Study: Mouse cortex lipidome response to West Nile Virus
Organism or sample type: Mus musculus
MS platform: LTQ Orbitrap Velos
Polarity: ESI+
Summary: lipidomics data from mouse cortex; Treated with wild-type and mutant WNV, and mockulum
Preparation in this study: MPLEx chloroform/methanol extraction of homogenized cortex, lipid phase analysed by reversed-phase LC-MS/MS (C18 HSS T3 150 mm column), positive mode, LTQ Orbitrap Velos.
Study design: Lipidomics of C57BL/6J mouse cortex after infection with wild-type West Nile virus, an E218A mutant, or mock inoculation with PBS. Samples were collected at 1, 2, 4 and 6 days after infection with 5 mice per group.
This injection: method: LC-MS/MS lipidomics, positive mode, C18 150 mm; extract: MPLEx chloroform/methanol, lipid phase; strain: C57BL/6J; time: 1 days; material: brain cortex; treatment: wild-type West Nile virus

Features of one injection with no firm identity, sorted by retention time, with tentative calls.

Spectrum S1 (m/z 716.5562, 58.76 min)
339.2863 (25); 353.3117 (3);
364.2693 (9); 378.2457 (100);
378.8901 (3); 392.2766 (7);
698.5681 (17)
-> The ion is C40H79NO7P+. A better scan would help confirm this.

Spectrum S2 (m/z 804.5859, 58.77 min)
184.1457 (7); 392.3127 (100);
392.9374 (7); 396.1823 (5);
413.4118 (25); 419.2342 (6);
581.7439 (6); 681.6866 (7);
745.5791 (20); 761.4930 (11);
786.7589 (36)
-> Tentative composition C47H83NO7P+. A better scan would help confirm this.

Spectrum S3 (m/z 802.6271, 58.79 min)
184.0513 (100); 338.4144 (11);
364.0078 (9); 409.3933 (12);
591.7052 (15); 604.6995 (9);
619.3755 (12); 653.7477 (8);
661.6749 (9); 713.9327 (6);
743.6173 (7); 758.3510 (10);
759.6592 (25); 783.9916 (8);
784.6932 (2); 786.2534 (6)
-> A weak lead: PC 37:1, C45H88NO8P, [M+H]+. A better scan would help confirm this.

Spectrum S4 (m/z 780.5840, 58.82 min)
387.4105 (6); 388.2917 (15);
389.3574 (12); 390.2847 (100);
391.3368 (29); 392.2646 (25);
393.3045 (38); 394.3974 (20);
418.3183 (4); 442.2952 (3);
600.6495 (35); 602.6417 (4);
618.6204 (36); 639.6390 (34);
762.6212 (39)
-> The ion is C45H83NO7P+. A better scan would help confirm this.

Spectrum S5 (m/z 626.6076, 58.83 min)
262.2416 (4); 339.3466 (3);
340.2825 (4); 437.4675 (3);
563.5708 (71); 581.5500 (100) (C37H73O4+ loss of C2H7N);
608.4775 (4); 609.6300 (10)
-> Tentative composition C39H80NO4+. A better scan would help confirm this.

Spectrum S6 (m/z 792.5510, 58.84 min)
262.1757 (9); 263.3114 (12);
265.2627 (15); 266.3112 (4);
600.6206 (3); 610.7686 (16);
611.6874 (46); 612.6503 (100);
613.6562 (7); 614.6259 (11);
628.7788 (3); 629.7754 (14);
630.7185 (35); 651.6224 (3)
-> The ion is C45H79NO8P+. A better scan would help confirm this. Some main peaks are unassigned, so the spectrum may be mixed.

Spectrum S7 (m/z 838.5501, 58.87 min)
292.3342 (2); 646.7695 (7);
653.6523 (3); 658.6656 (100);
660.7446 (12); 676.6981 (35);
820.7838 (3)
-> Tentative composition C46H79NO10P+. The selected precursor is its M+2 isotope peak.

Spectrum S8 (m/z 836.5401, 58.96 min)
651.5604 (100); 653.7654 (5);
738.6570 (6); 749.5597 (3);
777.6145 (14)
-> The ion is C46H79NO10P+. Likely class: Glycerophospholipids. A better scan would help confirm this.

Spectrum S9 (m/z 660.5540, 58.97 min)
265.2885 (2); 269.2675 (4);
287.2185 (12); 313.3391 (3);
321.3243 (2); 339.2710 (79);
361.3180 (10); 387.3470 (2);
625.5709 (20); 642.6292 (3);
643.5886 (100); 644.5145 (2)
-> The ion is C41H74NO5+. A better scan would help confirm this. Some main peaks are unassigned, so the spectrum may be mixed.

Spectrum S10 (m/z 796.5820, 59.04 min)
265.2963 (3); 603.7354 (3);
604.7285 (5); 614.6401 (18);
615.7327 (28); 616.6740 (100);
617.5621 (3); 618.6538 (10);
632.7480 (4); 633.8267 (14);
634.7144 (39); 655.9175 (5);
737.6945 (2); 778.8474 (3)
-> The ion is C45H83NO8P+. A better scan would help confirm this. Some main peaks are unassigned, so the spectrum may be mixed.

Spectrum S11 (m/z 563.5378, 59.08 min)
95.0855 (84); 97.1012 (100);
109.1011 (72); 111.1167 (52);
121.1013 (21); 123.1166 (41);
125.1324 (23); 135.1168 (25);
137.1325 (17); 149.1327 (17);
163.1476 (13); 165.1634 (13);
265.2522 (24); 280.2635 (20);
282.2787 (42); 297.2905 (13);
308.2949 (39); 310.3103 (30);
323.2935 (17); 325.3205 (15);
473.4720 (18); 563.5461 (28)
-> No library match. Candidate ion formulas, none certain: C37H71O3+ (score 0.49, explains 76%). Small ions: 165.1634 C12H21+, 163.1476 C12H19+, 149.1327 C11H17+, 137.1325 C10H17+, 135.1168 C10H15+, 125.1324 C9H17+, 123.1166 C9H15+, 121.1013 C9H13+, 111.1167 C8H15+, 109.1011 C8H13+, 97.1012 C7H13+, 95.0855 C7H11+.

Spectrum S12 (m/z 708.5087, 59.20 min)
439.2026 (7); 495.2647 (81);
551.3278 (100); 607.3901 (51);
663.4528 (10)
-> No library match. Candidate ion formulas, none certain: C44H71NO4P+ (score 0.12, explains 100%).

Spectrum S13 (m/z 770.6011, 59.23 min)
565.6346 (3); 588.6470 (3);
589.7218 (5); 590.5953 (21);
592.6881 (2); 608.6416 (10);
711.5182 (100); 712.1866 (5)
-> Tentative composition C42H86NNaO7P+. A better scan would help confirm this.

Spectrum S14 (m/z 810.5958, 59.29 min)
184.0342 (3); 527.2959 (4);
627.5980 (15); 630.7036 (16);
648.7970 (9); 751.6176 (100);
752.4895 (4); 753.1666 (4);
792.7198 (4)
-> Tentative composition C46H85NO8P+. A better scan would help confirm this.

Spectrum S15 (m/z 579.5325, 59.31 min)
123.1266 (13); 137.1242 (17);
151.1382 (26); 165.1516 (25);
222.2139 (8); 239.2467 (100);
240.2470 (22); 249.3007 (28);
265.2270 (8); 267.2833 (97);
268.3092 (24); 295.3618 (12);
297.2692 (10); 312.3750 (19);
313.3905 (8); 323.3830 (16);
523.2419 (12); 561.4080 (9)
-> The ion is C37H71O4+. A better scan would help confirm this.
